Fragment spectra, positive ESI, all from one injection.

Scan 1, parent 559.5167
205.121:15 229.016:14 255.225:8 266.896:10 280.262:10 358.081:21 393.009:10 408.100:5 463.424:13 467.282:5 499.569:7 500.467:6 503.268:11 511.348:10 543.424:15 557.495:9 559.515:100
Tentative composition C34H68N2NaO2+. Another ion of the same compound would help confirm this. Elutes at 11.8 min.

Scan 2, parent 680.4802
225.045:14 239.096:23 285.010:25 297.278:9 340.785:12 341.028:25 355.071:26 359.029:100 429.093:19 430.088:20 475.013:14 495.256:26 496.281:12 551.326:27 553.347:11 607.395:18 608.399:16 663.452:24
Reads as siloxane background ion. A better scan would help confirm this. Estimated probability 0.93. Elutes at 11.8 min.

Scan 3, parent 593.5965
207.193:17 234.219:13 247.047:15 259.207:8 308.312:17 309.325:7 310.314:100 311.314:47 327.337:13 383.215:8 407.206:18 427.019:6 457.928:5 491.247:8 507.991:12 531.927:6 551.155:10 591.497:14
Tentative composition C38H77N2O2+. Some main peaks are unassigned, so the spectrum may be mixed. Elutes at 11.5 min.

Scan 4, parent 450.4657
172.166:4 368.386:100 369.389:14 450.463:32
Tentative composition C30H60NO+. A better scan would help confirm this. Elutes at 11.6 min.

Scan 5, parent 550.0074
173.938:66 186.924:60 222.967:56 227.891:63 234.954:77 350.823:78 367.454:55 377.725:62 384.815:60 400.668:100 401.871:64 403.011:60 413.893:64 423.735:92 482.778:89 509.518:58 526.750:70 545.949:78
Reads as inorganic or metal-containing ion. Estimated probability 0.65. Elutes at 12.4 min.

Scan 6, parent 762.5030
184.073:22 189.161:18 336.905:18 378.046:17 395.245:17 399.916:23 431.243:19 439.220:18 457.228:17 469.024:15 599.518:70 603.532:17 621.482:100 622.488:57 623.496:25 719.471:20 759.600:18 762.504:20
Tentative composition C41H74NNaO8P+. Elutes at 12.1 min.

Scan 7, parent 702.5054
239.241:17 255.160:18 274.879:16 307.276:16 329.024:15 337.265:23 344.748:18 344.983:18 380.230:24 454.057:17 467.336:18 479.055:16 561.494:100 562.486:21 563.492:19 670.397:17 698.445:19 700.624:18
Tentative composition C38H73NO8P+. Some main peaks are unassigned, so the spectrum may be mixed. Elutes at 12.1 min.

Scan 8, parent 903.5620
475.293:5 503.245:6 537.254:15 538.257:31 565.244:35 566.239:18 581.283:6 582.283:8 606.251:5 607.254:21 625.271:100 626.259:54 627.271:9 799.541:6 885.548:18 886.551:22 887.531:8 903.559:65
Reads as siloxane background ion. A better scan would help confirm this. Estimated probability 0.93. Elutes at 11.6 min.

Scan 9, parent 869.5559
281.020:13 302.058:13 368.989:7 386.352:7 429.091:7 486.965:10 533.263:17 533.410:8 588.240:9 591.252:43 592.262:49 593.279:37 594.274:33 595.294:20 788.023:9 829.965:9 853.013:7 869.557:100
Tentative composition C55H73N4O5+. Elutes at 11.7 min.

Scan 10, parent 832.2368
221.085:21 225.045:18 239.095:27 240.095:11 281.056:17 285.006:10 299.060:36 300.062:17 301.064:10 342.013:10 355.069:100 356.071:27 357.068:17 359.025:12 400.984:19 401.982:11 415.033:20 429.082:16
Reads as siloxane background ion. A better scan would help confirm this. Estimated probability 0.93. Elutes at 11.4 min.

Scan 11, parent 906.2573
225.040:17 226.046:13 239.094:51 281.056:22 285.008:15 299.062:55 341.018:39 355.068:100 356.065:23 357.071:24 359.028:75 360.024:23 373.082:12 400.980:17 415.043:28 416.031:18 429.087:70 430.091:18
Reads as siloxane background ion. A better scan would help confirm this. Estimated probability 0.93. Elutes at 11.9 min.

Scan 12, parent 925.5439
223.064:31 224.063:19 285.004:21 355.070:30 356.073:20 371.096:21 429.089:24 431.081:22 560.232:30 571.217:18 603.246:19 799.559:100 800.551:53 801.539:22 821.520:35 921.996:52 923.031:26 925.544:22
Tentative composition C55H74N4NaO7+. A better scan would help confirm this. Estimated probability 0.77. Elutes at 11.6 min.
Peak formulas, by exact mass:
- 356.073 C16H15NNaO7+
- 371.096 C15H16N4NaO6+
- 800.551 C54H71N3NaO+
- 925.544 C55H74N4NaO7+ precursor

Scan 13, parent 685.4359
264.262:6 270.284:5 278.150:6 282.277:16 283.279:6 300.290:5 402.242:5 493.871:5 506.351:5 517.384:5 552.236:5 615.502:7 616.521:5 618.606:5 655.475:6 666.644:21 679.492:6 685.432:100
Tentative composition C42H63NaO4P+. Another ion of the same compound would help confirm this. Elutes at 11.7 min.

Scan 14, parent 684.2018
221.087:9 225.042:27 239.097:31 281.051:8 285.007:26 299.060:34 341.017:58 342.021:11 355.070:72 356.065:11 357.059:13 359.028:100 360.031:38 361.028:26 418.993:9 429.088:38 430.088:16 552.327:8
Reads as siloxane background ion. Estimated probability 0.95. Elutes at 11.8 min.

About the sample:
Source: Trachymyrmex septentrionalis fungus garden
Instrument: maXis
Study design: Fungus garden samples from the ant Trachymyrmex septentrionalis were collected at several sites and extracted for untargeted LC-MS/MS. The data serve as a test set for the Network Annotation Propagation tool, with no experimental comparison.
Method: C18 reversed phase, ESI, maXis Q-TOF
Extract: dichloromethane/methanol
Material: fungus garden
Dataset: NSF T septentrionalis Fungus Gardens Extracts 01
